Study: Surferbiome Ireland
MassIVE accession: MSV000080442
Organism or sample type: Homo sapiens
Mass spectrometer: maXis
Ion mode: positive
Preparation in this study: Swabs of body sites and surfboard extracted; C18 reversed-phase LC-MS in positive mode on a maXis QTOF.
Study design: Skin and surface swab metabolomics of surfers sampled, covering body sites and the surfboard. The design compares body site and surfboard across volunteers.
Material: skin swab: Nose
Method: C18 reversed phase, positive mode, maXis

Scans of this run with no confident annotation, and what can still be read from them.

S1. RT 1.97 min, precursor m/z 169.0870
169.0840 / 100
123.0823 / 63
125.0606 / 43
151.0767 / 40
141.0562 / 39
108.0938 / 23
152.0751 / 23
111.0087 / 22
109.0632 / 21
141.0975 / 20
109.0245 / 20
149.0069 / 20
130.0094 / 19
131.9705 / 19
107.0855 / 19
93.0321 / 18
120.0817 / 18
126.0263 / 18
Losses from the precursor: H2O to 151.0767, C2H4 to 141.0562, CH2O2 to 123.0823. Low-mass fragments fit 125.0606 C7H9O2+, 120.0817 C8H10N+, 111.0087 C5H3O3+, 107.0855 C8H11+. Formula: undetermined. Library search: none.

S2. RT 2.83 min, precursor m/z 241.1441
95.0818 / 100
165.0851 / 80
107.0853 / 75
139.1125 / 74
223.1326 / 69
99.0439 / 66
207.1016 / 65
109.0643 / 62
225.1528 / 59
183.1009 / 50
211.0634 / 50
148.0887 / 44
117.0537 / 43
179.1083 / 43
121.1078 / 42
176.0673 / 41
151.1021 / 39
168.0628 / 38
Best ion formula, uncertain: C13H21O4+. Much of the strong signal is not assigned to this ion.

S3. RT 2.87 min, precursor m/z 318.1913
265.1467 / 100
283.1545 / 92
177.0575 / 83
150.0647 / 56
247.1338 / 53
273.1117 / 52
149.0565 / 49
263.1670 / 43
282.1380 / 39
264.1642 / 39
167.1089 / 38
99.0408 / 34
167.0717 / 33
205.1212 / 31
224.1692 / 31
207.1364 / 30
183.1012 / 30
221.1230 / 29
Best ion formula, uncertain: C15H28NO6+. This spectrum alone may not be enough to confirm it. Much of the strong signal is not assigned to this ion.
